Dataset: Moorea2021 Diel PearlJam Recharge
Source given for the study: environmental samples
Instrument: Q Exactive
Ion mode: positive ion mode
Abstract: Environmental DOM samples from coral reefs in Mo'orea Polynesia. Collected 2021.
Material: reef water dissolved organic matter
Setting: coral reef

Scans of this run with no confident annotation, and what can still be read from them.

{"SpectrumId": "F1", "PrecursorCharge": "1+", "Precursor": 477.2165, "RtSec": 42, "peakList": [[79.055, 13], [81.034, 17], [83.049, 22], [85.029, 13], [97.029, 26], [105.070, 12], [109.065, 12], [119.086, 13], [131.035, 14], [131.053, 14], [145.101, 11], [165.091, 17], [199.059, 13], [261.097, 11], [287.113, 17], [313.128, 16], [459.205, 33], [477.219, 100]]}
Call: Losses from the precursor: H2O to 459.205. Small ions: 145.101 C11H13+, 119.086 C9H11+, 109.065 C7H9O+, 105.070 C8H9+, 97.029 C5H5O2+, 85.029 C4H5O2+, 83.049 C5H7O+, 81.034 C5H5O+, 79.055 C6H7+. Candidate ion formulas, none certain: C17H34N4NaO10+ (95% of fragment height).

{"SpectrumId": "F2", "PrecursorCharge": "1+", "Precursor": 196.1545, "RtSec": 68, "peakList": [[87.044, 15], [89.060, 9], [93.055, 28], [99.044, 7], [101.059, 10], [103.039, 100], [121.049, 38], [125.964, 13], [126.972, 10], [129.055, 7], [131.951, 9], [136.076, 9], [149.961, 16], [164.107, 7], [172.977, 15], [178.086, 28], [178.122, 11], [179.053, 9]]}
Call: Tentatively 2-[2-(2-Ethoxyethoxy)ethoxy]ethanol, CCOCCOCCOCCO or a related isomer (C8H18O4, [M+NH4]+). A better scan would help confirm this. Estimated probability 0.57.
Possible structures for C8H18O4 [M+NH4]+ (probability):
- 2-[2-(2-Ethoxyethoxy)ethoxy]ethanol, CCOCCOCCOCCO (0.27)
- other (0.73)
Assigned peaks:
- 87.044 = C4H7O2+
- 89.060 = C4H9O2+
- 93.055 = C3H9O3+
- 99.044 = C5H7O2+ loss of C3H15NO2
- 101.059 = C5H9O2+ loss of C3H13NO2
- 103.039 = C4H7O3+ loss of C4H15NO

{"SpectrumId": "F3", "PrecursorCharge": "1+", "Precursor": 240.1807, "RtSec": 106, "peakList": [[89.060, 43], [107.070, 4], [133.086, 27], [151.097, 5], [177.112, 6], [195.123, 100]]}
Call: Likely 3,6,9,12-Tetraoxatetradecan-1-ol, CCOCCOCCOCCOCCO (C10H22O5, [M+NH4]+). Class: Organooxygen compounds. Estimated probability 0.73.
Possible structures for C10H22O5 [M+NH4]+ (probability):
- 3,6,9,12-Tetraoxatetradecan-1-ol, CCOCCOCCOCCOCCO (0.73)
- other (0.27)
Assigned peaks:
- 89.060 = C4H9O2+
- 107.070 = C4H11O3+
- 151.097 = C6H15O4+ loss of C4H11NO
- 177.112 = C8H17O4+ loss of C2H9NO
- 195.123 = C8H19O5+ loss of C2H7N

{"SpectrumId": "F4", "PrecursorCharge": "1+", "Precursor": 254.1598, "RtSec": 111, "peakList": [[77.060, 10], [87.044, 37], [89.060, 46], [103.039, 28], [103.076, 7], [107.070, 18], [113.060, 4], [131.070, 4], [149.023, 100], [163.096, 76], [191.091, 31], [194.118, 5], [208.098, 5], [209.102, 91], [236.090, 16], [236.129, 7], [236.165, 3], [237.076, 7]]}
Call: Ion formula probably C10H24NO6+. Estimated probability 0.59.
Assigned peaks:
- 77.060 = C3H9O2+
- 87.044 = C4H7O2+
- 89.060 = C4H9O2+
- 103.039 = C4H7O3+
- 103.076 = C5H11O2+
- 107.070 = C4H11O3+
- 113.060 = C6H9O2+
- 163.096 = C7H15O4+ loss of C3H9NO2
- 191.091 = C8H15O5+ loss of C2H9NO
- 209.102 = C8H17O6+ loss of C2H7N

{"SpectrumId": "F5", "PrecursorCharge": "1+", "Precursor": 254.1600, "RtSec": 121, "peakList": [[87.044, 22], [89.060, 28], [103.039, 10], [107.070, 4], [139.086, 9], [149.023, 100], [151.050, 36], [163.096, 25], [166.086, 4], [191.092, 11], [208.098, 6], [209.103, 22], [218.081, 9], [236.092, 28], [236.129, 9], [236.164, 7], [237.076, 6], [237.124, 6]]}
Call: Ion formula probably C10H24NO6+.

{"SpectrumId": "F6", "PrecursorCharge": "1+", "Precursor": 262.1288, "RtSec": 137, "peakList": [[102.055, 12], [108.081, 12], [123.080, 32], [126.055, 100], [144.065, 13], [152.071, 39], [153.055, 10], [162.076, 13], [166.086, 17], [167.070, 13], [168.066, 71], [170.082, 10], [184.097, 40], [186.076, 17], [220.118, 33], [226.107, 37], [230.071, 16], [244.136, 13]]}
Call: Ion C11H20NO6+, likely [M+H]+ of C11H19NO6; structure open. Estimated probability 0.85.
Assigned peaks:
- 102.055 = C4H8NO2+
- 108.081 = C7H10N+
- 123.080 = C8H11O+
- 126.055 = C6H8NO2+
- 144.065 = C6H10NO3+
- 152.071 = C8H10NO2+
- 153.055 = C8H9O3+
- 162.076 = C6H12NO4+
- 166.086 = C9H12NO2+ loss of C2H8O4
- 167.070 = C9H11O3+ loss of C2H9NO3
- 168.066 = C8H10NO3+ loss of C3H10O3
- 170.082 = C8H12NO3+ loss of C3H8O3
- 184.097 = C9H14NO3+ loss of C2H6O3
- 186.076 = C8H12NO4+ loss of C3H8O2
- 220.118 = C9H18NO5+ loss of C2H2O
- 226.107 = C11H16NO4+ loss of 2 H2O

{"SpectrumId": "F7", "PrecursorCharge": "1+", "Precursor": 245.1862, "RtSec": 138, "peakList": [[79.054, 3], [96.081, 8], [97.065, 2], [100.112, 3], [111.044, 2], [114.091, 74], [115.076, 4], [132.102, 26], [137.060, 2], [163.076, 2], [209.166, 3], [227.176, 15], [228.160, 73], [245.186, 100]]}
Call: Likely N-(6-aminohexanoyl)-6-aminohexanoic acid, NCCCCCC(=O)NCCCCCC(=O)O (C12H24N2O3, [M+H]+). Class: Fatty Acyls. Estimated probability 0.74.
Possible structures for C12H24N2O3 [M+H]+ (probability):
- N-(6-aminohexanoyl)-6-aminohexanoic acid, NCCCCCC(=O)NCCCCCC(=O)O (0.74)
- other (0.26)
Assigned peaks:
- 79.054 = C6H7+
- 96.081 = C6H10N+
- 100.112 = C6H14N+
- 114.091 = C6H12NO+
- 115.076 = C6H11O2+
- 132.102 = C6H14NO2+
- 209.166 = C12H21N2O+ loss of 2 H2O
- 227.176 = C12H23N2O2+ loss of H2O
- 228.160 = C12H22NO3+ loss of NH3
- 245.186 = C12H25N2O3+ (precursor)

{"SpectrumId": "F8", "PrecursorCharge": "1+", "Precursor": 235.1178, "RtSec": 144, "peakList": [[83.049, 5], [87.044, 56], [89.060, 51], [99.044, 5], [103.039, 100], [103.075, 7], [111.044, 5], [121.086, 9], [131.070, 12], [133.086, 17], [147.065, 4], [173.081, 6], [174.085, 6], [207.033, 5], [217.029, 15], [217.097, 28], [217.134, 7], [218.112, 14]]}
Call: Ion C10H19O6+, likely [M+H]+ of C10H18O6; structure open. Estimated probability 0.87.
Assigned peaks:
- 83.049 = C5H7O+
- 87.044 = C4H7O2+
- 89.060 = C4H9O2+
- 99.044 = C5H7O2+
- 103.039 = C4H7O3+
- 103.075 = C5H11O2+
- 111.044 = C6H7O2+
- 121.086 = C5H13O3+
- 131.070 = C6H11O3+
- 133.086 = C6H13O3+
- 147.065 = C6H11O4+ loss of C4H8O2
- 173.081 = C8H13O4+ loss of C2H6O2

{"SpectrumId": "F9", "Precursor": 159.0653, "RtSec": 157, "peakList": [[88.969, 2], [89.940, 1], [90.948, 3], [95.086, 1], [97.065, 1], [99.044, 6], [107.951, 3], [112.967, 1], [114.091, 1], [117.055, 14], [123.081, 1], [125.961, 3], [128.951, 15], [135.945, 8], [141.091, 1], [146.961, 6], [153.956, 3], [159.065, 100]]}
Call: Composition C7H11O4+; not identified further. A better scan would help confirm this.

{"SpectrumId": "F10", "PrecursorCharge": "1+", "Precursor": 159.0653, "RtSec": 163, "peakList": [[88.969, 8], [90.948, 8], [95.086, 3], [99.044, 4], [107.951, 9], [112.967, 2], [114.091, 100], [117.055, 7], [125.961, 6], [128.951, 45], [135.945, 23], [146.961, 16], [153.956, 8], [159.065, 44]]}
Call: Composition C7H11O4+; not identified further. A better scan would help confirm this. Some main peaks are unassigned, so the spectrum may be mixed.

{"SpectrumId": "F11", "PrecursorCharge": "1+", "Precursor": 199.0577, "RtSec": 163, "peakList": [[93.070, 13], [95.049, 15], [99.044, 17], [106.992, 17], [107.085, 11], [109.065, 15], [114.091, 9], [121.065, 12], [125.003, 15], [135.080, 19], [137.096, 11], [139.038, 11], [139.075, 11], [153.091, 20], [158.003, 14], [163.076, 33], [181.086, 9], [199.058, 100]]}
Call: Composition C7H12NaO5+; not identified further. This ion alone may not settle the call.

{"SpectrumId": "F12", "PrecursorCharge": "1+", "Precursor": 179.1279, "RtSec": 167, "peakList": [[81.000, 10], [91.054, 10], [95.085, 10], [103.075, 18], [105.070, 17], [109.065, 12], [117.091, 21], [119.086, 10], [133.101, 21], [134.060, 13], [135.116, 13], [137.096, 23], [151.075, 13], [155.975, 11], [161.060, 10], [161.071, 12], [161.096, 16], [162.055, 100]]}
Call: Composition C8H19O4+; not identified further. A better scan would help confirm this.

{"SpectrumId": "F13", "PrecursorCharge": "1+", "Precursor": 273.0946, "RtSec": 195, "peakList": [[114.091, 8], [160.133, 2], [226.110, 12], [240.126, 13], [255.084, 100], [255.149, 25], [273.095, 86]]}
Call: Ion formula probably C10H18NaO7+. Estimated probability 0.56.
Assigned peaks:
- 255.084 = C10H16NaO6+ loss of H2O
- 273.095 = C10H18NaO7+ (precursor)

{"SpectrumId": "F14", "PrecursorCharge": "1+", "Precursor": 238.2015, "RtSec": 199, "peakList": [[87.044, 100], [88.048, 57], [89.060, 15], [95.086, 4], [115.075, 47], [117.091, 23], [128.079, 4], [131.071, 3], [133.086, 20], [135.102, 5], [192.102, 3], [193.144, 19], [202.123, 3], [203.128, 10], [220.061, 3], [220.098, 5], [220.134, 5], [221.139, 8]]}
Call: Ion C11H28NO4+, likely [M+NH4]+ of C11H24O4; structure open. A better scan would help confirm this. Estimated probability 0.81.
Assigned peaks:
- 87.044 = C4H7O2+
- 89.060 = C4H9O2+
- 95.086 = C7H11+
- 115.075 = C6H11O2+
- 117.091 = C6H13O2+
- 135.102 = C6H15O3+
- 193.144 = C9H21O4+ loss of C2H7N

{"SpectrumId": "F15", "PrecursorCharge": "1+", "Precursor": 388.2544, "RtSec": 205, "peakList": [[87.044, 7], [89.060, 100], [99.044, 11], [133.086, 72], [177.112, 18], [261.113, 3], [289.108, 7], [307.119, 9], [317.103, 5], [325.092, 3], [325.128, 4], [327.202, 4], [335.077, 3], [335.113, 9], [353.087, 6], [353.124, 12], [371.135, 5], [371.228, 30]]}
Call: Likely Octaethylene glycol, OCCOCCOCCOCCOCCOCCOCCOCCO (C16H34O9, [M+NH4]+). Class: Organooxygen compounds. Estimated probability 0.87.
Possible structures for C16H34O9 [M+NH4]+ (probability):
- Octaethylene glycol, OCCOCCOCCOCCOCCOCCOCCOCCO (0.87)
- other (0.13)
Assigned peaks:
- 87.044 = C4H7O2+
- 89.060 = C4H9O2+
- 99.044 = C5H7O2+
- 133.086 = C6H13O3+
- 177.112 = C8H17O4+
- 371.228 = C16H35O9+ loss of NH3

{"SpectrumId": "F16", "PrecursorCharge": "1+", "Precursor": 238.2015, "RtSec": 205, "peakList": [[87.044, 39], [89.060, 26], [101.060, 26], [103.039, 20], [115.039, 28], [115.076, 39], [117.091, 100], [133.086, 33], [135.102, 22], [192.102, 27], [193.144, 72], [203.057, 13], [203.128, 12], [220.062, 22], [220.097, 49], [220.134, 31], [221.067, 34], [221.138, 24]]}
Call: Ion C11H28NO4+, likely [M+NH4]+ of C11H24O4; structure open. A better scan would help confirm this. Estimated probability 0.81.
Assigned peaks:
- 87.044 = C4H7O2+
- 89.060 = C4H9O2+
- 101.060 = C5H9O2+
- 103.039 = C4H7O3+
- 115.076 = C6H11O2+
- 117.091 = C6H13O2+
- 135.102 = C6H15O3+
- 193.144 = C9H21O4+ loss of C2H7N

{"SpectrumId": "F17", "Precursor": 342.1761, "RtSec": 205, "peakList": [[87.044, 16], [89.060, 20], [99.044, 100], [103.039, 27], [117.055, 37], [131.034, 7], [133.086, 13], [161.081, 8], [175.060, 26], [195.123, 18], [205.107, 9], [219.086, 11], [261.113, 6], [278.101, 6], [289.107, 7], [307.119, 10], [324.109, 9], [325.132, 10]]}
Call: Ion C13H28NO9+, likely [M+NH4]+ of C13H24O9; structure open. Estimated probability 0.82.
Assigned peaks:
- 87.044 = C4H7O2+
- 89.060 = C4H9O2+
- 99.044 = C5H7O2+
- 103.039 = C4H7O3+
- 117.055 = C5H9O3+
- 131.034 = C5H7O4+
- 133.086 = C6H13O3+
- 161.081 = C7H13O4+
- 175.060 = C7H11O5+
- 195.123 = C8H19O5+
- 205.107 = C9H17O5+

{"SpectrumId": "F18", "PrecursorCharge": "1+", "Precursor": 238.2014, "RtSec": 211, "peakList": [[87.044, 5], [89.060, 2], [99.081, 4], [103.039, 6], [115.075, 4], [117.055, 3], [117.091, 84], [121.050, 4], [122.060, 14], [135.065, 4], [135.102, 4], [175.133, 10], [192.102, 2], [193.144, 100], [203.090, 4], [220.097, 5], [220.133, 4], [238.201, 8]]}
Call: Ion C11H28NO4+, likely [M+NH4]+ of C11H24O4; structure open. Estimated probability 0.86.
Assigned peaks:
- 87.044 = C4H7O2+
- 99.081 = C6H11O+
- 103.039 = C4H7O3+
- 117.091 = C6H13O2+
- 135.102 = C6H15O3+
- 175.133 = C9H19O3+ loss of C2H9NO
- 193.144 = C9H21O4+ loss of C2H7N
- 238.201 = C11H28NO4+ (precursor)

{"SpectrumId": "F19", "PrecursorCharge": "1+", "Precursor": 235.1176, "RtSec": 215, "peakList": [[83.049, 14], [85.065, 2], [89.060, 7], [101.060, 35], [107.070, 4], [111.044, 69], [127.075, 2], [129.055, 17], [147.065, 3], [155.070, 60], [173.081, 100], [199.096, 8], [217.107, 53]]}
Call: [M+H]+ of C10H18O6; best candidate, uncertain: 6-[2-(2-hydroxyethoxy)ethoxy]-6-oxohexanoic acid, O=C(O)CCCCC(=O)OCCOCCO. Estimated probability 0.53.
Possible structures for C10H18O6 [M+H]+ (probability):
- 6-[2-(2-hydroxyethoxy)ethoxy]-6-oxohexanoic acid, O=C(O)CCCCC(=O)OCCOCCO (0.53)
- bis(2-hydroxyethyl) hexanedioate, O=C(CCCCC(=O)OCCO)OCCO (0.18)
- other (0.29)
Assigned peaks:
- 83.049 = C5H7O+
- 89.060 = C4H9O2+
- 101.060 = C5H9O2+
- 107.070 = C4H11O3+
- 111.044 = C6H7O2+
- 129.055 = C6H9O3+
- 155.070 = C8H11O3+ loss of C2H8O3
- 173.081 = C8H13O4+ loss of C2H6O2
- 199.096 = C10H15O4+ loss of 2 H2O
- 217.107 = C10H17O5+ loss of H2O

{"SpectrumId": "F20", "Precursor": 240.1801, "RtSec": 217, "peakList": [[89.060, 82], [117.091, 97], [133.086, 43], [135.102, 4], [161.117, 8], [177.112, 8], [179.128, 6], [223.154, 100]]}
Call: [M+NH4]+ of C10H22O5; best candidate, uncertain: 3,6,9,12-Tetraoxatetradecan-1-ol, CCOCCOCCOCCOCCO. Class: Organooxygen compounds. Estimated probability 0.69.
Possible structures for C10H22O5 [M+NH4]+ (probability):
- 3,6,9,12-Tetraoxatetradecan-1-ol, CCOCCOCCOCCOCCO (0.69)
- other (0.31)
Assigned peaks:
- 89.060 = C4H9O2+
- 117.091 = C6H13O2+
- 161.117 = C8H17O3+ loss of C2H9NO2
- 177.112 = C8H17O4+ loss of C2H9NO
- 179.128 = C8H19O4+ loss of C2H7NO
- 223.154 = C10H23O5+ loss of NH3

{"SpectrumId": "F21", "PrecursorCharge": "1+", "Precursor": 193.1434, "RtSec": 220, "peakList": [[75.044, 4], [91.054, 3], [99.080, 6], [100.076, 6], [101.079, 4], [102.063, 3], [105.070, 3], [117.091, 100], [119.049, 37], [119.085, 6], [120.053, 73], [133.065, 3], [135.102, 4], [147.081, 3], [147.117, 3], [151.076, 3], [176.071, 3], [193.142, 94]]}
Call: Small ions: 117.091 C6H13O2+.

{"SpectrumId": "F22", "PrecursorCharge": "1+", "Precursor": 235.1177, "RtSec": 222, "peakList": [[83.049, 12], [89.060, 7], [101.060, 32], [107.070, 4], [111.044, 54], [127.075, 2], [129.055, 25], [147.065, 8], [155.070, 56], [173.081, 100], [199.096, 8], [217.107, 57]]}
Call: [M+H]+ of C10H18O6; best candidate, uncertain: 6-[2-(2-hydroxyethoxy)ethoxy]-6-oxohexanoic acid, O=C(O)CCCCC(=O)OCCOCCO. Estimated probability 0.53.
Possible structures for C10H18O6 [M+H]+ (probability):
- 6-[2-(2-hydroxyethoxy)ethoxy]-6-oxohexanoic acid, O=C(O)CCCCC(=O)OCCOCCO (0.53)
- bis(2-hydroxyethyl) hexanedioate, O=C(CCCCC(=O)OCCO)OCCO (0.18)
- other (0.29)
Assigned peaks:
- 83.049 = C5H7O+
- 89.060 = C4H9O2+
- 101.060 = C5H9O2+
- 107.070 = C4H11O3+
- 111.044 = C6H7O2+
- 129.055 = C6H9O3+
- 147.065 = C6H11O4+ loss of C4H8O2
- 155.070 = C8H11O3+ loss of C2H8O3
- 173.081 = C8H13O4+ loss of C2H6O2
- 199.096 = C10H15O4+ loss of 2 H2O
- 217.107 = C10H17O5+ loss of H2O

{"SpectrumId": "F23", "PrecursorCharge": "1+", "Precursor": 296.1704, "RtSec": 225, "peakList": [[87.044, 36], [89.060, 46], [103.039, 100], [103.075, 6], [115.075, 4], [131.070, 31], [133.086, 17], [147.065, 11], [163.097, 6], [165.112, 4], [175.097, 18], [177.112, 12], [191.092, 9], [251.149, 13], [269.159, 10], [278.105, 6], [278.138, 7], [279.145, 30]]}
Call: [M+NH4]+ of C12H22O7; best candidate, uncertain: 1,4,7,10,13,16-hexaoxacyclooctadecan-2-one, O=C1COCCOCCOCCOCCOCCO1. Estimated probability 0.66.
Possible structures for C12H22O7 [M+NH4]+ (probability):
- 1,4,7,10,13,16-hexaoxacyclooctadecan-2-one, O=C1COCCOCCOCCOCCOCCO1 (0.66)
- other (0.34)
Assigned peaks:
- 87.044 = C4H7O2+
- 89.060 = C4H9O2+
- 103.039 = C4H7O3+
- 103.075 = C5H11O2+
- 131.070 = C6H11O3+
- 133.086 = C6H13O3+
- 147.065 = C6H11O4+
- 163.097 = C7H15O4+
- 175.097 = C8H15O4+
- 177.112 = C8H17O4+
- 191.092 = C8H15O5+
- 251.149 = C11H23O6+ loss of CH3NO
- 269.159 = C11H25O7+ loss of HCN
- 279.145 = C12H23O7+ loss of NH3

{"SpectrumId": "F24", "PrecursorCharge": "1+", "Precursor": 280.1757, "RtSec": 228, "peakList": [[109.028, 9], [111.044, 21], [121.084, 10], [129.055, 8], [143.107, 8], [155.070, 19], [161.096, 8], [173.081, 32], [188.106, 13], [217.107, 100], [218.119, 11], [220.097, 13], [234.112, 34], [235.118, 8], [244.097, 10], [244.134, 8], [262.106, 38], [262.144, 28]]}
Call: Ion C12H26NO6+, likely [M+NH4]+ of C12H22O6; structure open.

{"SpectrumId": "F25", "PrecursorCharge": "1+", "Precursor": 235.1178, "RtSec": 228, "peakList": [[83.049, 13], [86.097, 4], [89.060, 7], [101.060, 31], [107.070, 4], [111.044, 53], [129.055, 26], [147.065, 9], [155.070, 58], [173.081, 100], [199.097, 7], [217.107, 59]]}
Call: [M+H]+ of C10H18O6; best candidate, uncertain: 6-[2-(2-hydroxyethoxy)ethoxy]-6-oxohexanoic acid, O=C(O)CCCCC(=O)OCCOCCO. Class: Hydroxy acids and derivatives. Estimated probability 0.53.
Possible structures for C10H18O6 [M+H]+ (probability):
- 6-[2-(2-hydroxyethoxy)ethoxy]-6-oxohexanoic acid, O=C(O)CCCCC(=O)OCCOCCO (0.53)
- bis(2-hydroxyethyl) hexanedioate, O=C(CCCCC(=O)OCCO)OCCO (0.18)
- other (0.29)
Assigned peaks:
- 83.049 = C5H7O+
- 89.060 = C4H9O2+
- 101.060 = C5H9O2+
- 111.044 = C6H7O2+
- 129.055 = C6H9O3+
- 147.065 = C6H11O4+ loss of C4H8O2
- 155.070 = C8H11O3+ loss of C2H8O3
- 173.081 = C8H13O4+ loss of C2H6O2
- 199.097 = C10H15O4+ loss of 2 H2O
- 217.107 = C10H17O5+ loss of H2O
